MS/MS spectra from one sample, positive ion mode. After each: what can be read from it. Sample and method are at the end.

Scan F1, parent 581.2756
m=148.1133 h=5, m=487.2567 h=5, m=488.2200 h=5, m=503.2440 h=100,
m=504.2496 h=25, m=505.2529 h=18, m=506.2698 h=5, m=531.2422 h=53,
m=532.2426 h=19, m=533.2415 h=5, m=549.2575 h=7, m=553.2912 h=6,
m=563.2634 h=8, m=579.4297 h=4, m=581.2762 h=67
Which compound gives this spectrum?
Unknown. Elutes at 480 s.

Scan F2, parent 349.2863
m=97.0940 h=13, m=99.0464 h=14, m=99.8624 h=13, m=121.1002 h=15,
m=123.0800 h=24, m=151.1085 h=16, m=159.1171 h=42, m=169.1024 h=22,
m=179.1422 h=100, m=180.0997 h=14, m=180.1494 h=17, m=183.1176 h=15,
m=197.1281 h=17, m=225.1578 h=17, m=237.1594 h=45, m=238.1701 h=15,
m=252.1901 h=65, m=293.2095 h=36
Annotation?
Low-mass fragments fit 159.1171 C12H15+. Elutes at 510 s.

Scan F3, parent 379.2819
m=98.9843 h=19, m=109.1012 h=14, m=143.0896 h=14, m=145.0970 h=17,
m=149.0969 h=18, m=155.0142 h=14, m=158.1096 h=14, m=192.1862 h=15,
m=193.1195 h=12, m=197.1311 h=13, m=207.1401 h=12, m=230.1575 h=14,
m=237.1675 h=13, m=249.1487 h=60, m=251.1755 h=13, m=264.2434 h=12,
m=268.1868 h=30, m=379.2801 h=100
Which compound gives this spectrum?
Low-mass fragments fit 109.1012 C8H13+. Elutes at 466 s.

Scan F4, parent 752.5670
m=123.1143 h=15, m=147.1190 h=15, m=159.1170 h=16 [C12H15+], m=179.1796 h=18 [C13H23+],
m=231.2068 h=22, m=245.2296 h=16, m=257.2264 h=70 [C19H29+], m=263.2372 h=17 [C18H31O+],
m=274.2522 h=44 [C19H32N+], m=275.2444 h=30, m=280.2645 h=100 [C18H34NO+], m=281.2622 h=24,
m=340.2800 h=16, m=376.3193 h=26 [C24H42NO2+], m=536.4833 h=30, m=554.4858 h=49,
m=572.4942 h=35, m=573.5120 h=24 [C34H69O6+ (C9H9NO3 lost)]
What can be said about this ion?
A weak lead: HexCer 37:4;O3, C43H77NO9, [M+H]+. (p = 0.51). Elutes at 533 s.

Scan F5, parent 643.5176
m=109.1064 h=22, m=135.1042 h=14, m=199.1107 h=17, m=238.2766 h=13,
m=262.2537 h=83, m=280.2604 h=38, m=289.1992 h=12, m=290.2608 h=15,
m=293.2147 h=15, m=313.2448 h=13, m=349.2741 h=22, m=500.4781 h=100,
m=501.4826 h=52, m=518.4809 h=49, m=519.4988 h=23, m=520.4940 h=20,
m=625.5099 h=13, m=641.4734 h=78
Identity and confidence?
Tentative composition C36H72N2O5P+. Elutes at 529 s.

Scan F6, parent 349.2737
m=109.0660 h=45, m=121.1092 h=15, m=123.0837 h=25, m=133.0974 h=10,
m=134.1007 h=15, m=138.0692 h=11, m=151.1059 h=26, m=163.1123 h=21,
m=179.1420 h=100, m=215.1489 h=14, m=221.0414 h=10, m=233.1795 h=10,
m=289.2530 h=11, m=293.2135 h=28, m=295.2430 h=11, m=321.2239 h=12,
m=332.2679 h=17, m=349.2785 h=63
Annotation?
Losses from the precursor: 3 H2O to 295.2430, C4H8 to 293.2135, C2H4O2 to 289.2530. Low-mass fragments fit 109.0660 C7H9O+. Formula candidates: C22H37O3+ (39% of fragment height). Elutes at 518 s.

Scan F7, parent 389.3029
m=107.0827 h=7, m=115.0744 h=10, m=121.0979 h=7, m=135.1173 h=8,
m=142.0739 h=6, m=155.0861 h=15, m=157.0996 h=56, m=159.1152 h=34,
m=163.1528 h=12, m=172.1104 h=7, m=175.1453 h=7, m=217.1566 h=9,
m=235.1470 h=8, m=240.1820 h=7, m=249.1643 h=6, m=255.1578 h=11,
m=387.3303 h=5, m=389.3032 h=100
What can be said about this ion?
Low-mass fragments fit 155.0861 C12H11+, 135.1173 C10H15+. Elutes at 501 s.

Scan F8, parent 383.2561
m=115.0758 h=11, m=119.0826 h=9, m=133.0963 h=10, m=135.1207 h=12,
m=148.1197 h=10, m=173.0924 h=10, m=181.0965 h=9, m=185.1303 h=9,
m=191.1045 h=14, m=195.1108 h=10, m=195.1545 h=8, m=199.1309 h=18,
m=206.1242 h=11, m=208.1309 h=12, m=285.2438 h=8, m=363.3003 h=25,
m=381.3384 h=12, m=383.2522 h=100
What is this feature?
Low-mass fragments fit 133.0963 C5H13N2O2+. Elutes at 447 s.

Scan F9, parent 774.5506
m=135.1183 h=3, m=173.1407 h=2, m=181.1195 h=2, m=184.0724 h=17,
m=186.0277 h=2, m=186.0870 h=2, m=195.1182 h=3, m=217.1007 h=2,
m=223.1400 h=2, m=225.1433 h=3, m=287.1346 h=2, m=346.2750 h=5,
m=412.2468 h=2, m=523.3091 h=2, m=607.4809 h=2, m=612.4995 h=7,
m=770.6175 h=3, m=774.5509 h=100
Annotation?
Losses from the precursor: C6H10O5 to 612.4995. Low-mass fragments fit 135.1183 C10H15+. Elutes at 533 s.

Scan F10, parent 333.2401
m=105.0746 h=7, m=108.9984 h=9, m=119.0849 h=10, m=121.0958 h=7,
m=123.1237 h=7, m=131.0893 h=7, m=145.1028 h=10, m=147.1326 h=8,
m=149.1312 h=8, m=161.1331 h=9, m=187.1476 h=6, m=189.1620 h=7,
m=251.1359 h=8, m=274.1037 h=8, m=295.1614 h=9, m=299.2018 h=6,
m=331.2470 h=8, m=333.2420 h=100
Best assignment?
Tentative composition C21H33O3+. A better scan would help confirm this. Elutes at 445 s.

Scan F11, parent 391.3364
m=95.0859 h=5 [C7H11+], m=121.0980 h=4, m=123.1174 h=4 [C9H15+], m=135.1167 h=5 [C10H15+],
m=142.0846 h=5, m=145.0989 h=5, m=155.0849 h=6 [C12H11+], m=157.1024 h=100 [C12H13+],
m=158.1040 h=8, m=159.1179 h=34 [C12H15+], m=160.1211 h=5, m=163.1512 h=5,
m=171.1194 h=5, m=173.0976 h=6, m=391.3348 h=38 [C29H43+ (precursor)]
Identity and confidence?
Tentative composition C29H43+. Another ion of the same compound would help confirm this. (p = 0.81). Elutes at 489 s.

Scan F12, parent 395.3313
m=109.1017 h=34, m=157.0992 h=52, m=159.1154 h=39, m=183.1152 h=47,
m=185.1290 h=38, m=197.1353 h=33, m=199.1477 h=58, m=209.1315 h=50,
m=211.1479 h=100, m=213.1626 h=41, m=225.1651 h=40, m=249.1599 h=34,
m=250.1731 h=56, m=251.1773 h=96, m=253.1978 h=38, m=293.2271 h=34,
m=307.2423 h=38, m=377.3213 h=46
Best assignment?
Composition C28H43O+; not identified further. Elutes at 485 s.

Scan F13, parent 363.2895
m=119.0829 h=12, m=123.0798 h=30 [C8H11O+], m=135.0808 h=87 [C9H11O+], m=136.0826 h=12,
m=149.0947 h=24, m=161.0980 h=12, m=177.1249 h=79, m=179.1424 h=100 [C12H19O+ (C11H20O2 lost)],
m=180.1460 h=20, m=193.1566 h=19, m=205.1592 h=93 [C14H21O+ (C9H18O2 lost)], m=206.1622 h=26,
m=305.2127 h=45 [C19H29O3+ (C4H10 lost)], m=307.2289 h=38 [C19H31O3+ (C4H8 lost)], m=331.2607 h=12 [C22H35O2+ (CH4O lost)], m=333.2415 h=74 [C21H33O3+ (C2H6 lost)],
m=361.2432 h=33, m=363.2909 h=78 [C23H39O3+ (precursor)]
What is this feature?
Tentative composition C23H39O3+. (p = 0.84). Elutes at 516 s.

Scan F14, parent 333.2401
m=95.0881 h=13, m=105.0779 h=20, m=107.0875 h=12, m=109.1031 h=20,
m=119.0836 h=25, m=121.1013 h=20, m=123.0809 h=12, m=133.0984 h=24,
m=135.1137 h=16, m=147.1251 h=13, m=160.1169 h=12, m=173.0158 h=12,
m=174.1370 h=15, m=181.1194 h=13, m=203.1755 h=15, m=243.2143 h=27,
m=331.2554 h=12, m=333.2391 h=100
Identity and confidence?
Low-mass fragments fit 147.1251 C5H15N4O+, 121.1013 C9H13+. Elutes at 444 s.

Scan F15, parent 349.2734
m=119.0825 h=5, m=123.0790 h=10, m=135.0781 h=9, m=137.0959 h=6 [C9H13O+],
m=151.1159 h=4, m=179.1440 h=100 [C12H19O+ (C10H18O2 lost)], m=180.1450 h=15, m=293.2064 h=24,
m=331.2673 h=8, m=349.2736 h=39 [C22H37O3+ (precursor)]
What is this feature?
Ion C22H37O3+, likely [M+H]+ of C22H36O3; structure open. A better scan would help confirm this. (p = 0.73). Elutes at 538 s.
Structure candidates for C22H36O3 [M+H]+, most likely first: CCCC=Cc1oc(CCCCCCCCCCC(=O)O)c(C)c1C (0.13); 12,15-Epoxy-13,14-dimethyleicosa-10,12,14-trienoic acid, CCCCCc1oc(C=CCCCCCCCCC(=O)O)c(C)c1C (0.13); none of these (0.74)

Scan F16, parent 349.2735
m=96.0900 h=11, m=107.0864 h=8 [C8H11+], m=109.0694 h=10, m=119.0891 h=8,
m=123.0799 h=26 [C8H11O+], m=134.9278 h=9, m=142.0736 h=9, m=145.1053 h=7,
m=147.1139 h=8, m=151.1133 h=7, m=171.1193 h=7, m=179.1434 h=100 [C12H19O+ (C10H18O2 lost)],
m=180.1496 h=12, m=221.0102 h=9, m=276.2234 h=9, m=293.2127 h=22 [C18H29O3+ (C4H8 lost)],
m=294.2260 h=7, m=349.2738 h=18 [C22H37O3+ (precursor)]
Annotation?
Ion C22H37O3+, likely [M+H]+ of C22H36O3; structure open. (p = 0.78). Elutes at 521 s.
Structure candidates for C22H36O3 [M+H]+, most likely first: CCCC=Cc1oc(CCCCCCCCCCC(=O)O)c(C)c1C (0.14); 12,15-Epoxy-13,14-dimethyleicosa-10,12,14-trienoic acid, CCCCCc1oc(C=CCCCCCCCCC(=O)O)c(C)c1C (0.11); none of these (0.75)

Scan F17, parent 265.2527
m=95.0864 h=100 [C7H11+ (C11H22O lost)], m=95.1212 h=11, m=97.0955 h=18, m=107.0846 h=10 [C8H11+ (C10H22O lost)],
m=111.1164 h=10 [C8H15+ (C10H18O lost)], m=121.1010 h=61 [C9H13+ (C9H20O lost)], m=123.1189 h=11, m=125.0928 h=10,
m=135.1190 h=48, m=153.1281 h=17 [C10H17O+ (C8H16 lost)], m=163.1418 h=13, m=175.1557 h=9,
m=177.1617 h=11, m=205.1960 h=13 [C15H25+ (C3H8O lost)], m=206.1904 h=9, m=209.1832 h=13,
m=247.2433 h=19 [C18H31+ (H2O lost)], m=265.2506 h=28 [C18H33O+ (precursor)]
Which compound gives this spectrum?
Ion C18H33O+, likely [M+H]+ of C18H32O; structure open. (p = 0.71). Elutes at 471 s.

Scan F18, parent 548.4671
m=95.0879 h=11, m=109.1009 h=23 [C8H13+], m=119.0846 h=14 [C9H11+], m=120.0875 h=11,
m=131.0858 h=15 [C10H11+], m=134.0966 h=11 [C9H12N+], m=145.1050 h=15, m=159.1163 h=17 [C12H15+],
m=243.2128 h=17 [C18H27+], m=252.2320 h=52 [C16H30NO+], m=253.2394 h=16, m=260.2387 h=100 [C18H30N+],
m=261.2414 h=26, m=274.2504 h=16, m=278.2469 h=20 [C18H32NO+], m=279.2475 h=9,
m=348.2931 h=16, m=512.4431 h=8 [C34H58NO2+ (2 H2O lost)]
Annotation?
A weak lead: Cer 34:4;O3, C34H61NO4, [M+H]+. (p = 0.82). Elutes at 528 s.

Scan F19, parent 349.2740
m=107.0853 h=11 [C8H11+], m=123.0810 h=24 [C8H11O+], m=123.1190 h=12, m=133.1020 h=8 [C10H13+],
m=135.1134 h=14, m=135.1772 h=10, m=137.0953 h=7 [C9H13O+], m=151.1106 h=8 [C10H15O+ (C12H22O2 lost)],
m=151.1457 h=6, m=179.1435 h=100 [C12H19O+ (C10H18O2 lost)], m=179.1755 h=6, m=184.0628 h=7,
m=193.1553 h=15, m=227.0452 h=6, m=267.1927 h=6, m=289.2545 h=6 [C20H33O+ (C2H4O2 lost)],
m=293.2093 h=32 [C18H29O3+ (C4H8 lost)], m=294.2170 h=11
Best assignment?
Ion C22H37O3+, likely [M+H]+ of C22H36O3; structure open. (p = 0.75). Elutes at 520 s.
Structure candidates for C22H36O3 [M+H]+, most likely first: 13-(5-pentylfuran-2-yl)tridec-8-enoic acid, CCCCCc1ccc(CCCCC=CCCCCCCC(=O)O)o1 (0.14); 12,15-Epoxy-13,14-dimethyleicosa-10,12,14-trienoic acid, CCCCCc1oc(C=CCCCCCCCCC(=O)O)c(C)c1C (0.07); none of these (0.79)

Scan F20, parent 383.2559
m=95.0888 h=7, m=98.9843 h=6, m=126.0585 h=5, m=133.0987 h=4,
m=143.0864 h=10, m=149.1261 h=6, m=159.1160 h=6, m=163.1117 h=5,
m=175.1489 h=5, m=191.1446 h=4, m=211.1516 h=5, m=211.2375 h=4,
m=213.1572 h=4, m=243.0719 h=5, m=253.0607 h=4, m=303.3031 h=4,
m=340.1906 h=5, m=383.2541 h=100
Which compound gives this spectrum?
Composition C23H36NaO3+; not identified further. Another ion of the same compound would help confirm this. Elutes at 451 s.

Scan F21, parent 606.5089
m=107.0863 h=26 [C8H11+], m=121.1041 h=15, m=129.0697 h=14 [C10H9+], m=145.1003 h=16 [C11H13+],
m=147.1134 h=14, m=181.1572 h=77, m=245.2184 h=15, m=264.2427 h=15,
m=280.2648 h=80 [C18H34NO+], m=281.2677 h=16, m=290.2481 h=100 [C19H32NO+], m=291.2363 h=25,
m=308.2610 h=16 [C19H34NO2+], m=344.3004 h=18, m=524.4865 h=18 [C36H62NO+ (CH6O4 lost)], m=540.4721 h=36,
m=552.4734 h=35, m=570.4830 h=47
Best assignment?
Tentative composition C37H68NO5+. (p = 0.83). Elutes at 531 s.

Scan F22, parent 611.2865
m=178.1269 h=4, m=250.1750 h=5 [C10H24N3O4+], m=421.2347 h=5, m=465.2339 h=5 [C34H29N2+ (CH10N2O6 lost)],
m=480.2489 h=4 [C27H34N3O5+ (C8H5NO lost)], m=491.2077 h=6 [C30H27N4O3+ (C5H12O3 lost)], m=503.2422 h=20, m=504.2351 h=8 [C30H34NO6+ (C5H5N3 lost)],
m=535.2721 h=17 [C33H35N4O3+ (C2H4O3 lost)], m=536.2679 h=4, m=552.2797 h=4, m=567.3004 h=100 [C34H39N4O4+ (CO2 lost)],
m=568.2994 h=25, m=579.2604 h=9 [C34H35N4O5+ (CH4O lost)], m=593.2729 h=10 [C35H37N4O5+ (H2O lost)], m=594.2840 h=5,
m=609.2699 h=5, m=611.2885 h=46 [C35H39N4O6+ (precursor)]
What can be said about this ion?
Ion C35H39N4O6+, likely [M+H]+ of C35H38N4O6; structure open. Likely class: Tetrapyrroles and derivatives. (p = 0.83). Elutes at 457 s.
Structure candidates for C35H38N4O6 [M+H]+, most likely first: CCC1c2cc3[nH]c4c(c3C)C(=O)C(C(=O)O)c4c3nc(cc4[nH]c(cc(n2)C1C)c(C(C)=O)c4C)C(C)C3CCC(=O)OC (0.23); none of these (0.77)

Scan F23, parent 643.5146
m=95.0842 h=8, m=105.0702 h=10 [C8H9+], m=111.1215 h=9, m=119.0847 h=11 [C9H11+],
m=123.1161 h=11 [C9H15+], m=145.1025 h=9 [C11H13+], m=159.1154 h=9, m=245.1609 h=9,
m=260.2332 h=8, m=262.2551 h=65 [C18H32N+], m=280.2596 h=43, m=498.4992 h=10,
m=500.4818 h=100 [C34H62NO+ (C2H10NO4P lost)], m=501.4867 h=27, m=518.4933 h=60 [C34H64NO2+ (C2H8NO3P lost)], m=519.5032 h=20,
m=641.4780 h=33, m=643.5061 h=21
What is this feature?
Ion C36H72N2O5P+, likely [M+H]+ of C36H71N2O5P; structure open. Likely class: Sphingolipids. A better scan would help confirm this. (p = 0.83). Elutes at 532 s.
Structure candidates for C36H71N2O5P [M+H]+, most likely first: CCCCCCCCCC=CCCC=CC(O)C(COP(=O)(O)CCN)NC(=O)CCCCCCCCCCCCCCC (0.35); none of these (0.65)

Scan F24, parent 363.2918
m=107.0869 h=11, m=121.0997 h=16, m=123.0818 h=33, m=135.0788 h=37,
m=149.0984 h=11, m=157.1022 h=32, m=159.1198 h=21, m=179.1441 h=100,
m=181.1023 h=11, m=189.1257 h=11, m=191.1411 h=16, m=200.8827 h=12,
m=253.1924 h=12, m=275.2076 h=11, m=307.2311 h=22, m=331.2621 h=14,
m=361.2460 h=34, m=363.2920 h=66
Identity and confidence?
Tentative composition C23H39O3+. A better scan would help confirm this. Elutes at 521 s.

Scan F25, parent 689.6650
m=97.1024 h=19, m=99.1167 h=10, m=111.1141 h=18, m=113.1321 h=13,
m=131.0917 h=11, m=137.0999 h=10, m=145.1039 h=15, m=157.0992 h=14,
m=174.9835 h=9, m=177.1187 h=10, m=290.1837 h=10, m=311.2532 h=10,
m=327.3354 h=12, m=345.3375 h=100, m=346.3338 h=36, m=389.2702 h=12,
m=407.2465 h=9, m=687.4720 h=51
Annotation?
The ion at 345.3375 would be the monomer if this is a proton-bound dimer. Low-mass fragments fit 113.1321 C8H17+, 99.1167 C7H15+, 97.1024 C7H13+. Elutes at 498 s.

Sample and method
Organism: Oculina patagonica
Acquired on: maXis
Study design: Oculina patagonica corals and the pathogens Vibrio mediterranei and Vibrio coralliilyticus were studied alone and together, in petri-dish cultures and in coral experiments at 20 and 28 °C. Corals were uninfected, infected, or exposed to vibrios enclosed in dialysis membranes. The aim was to see how Vibrio competition changes coral metabolomes.
Setting: 28 °C
Material: coral tissue
Treatment: infected with both Vibrio species
Method: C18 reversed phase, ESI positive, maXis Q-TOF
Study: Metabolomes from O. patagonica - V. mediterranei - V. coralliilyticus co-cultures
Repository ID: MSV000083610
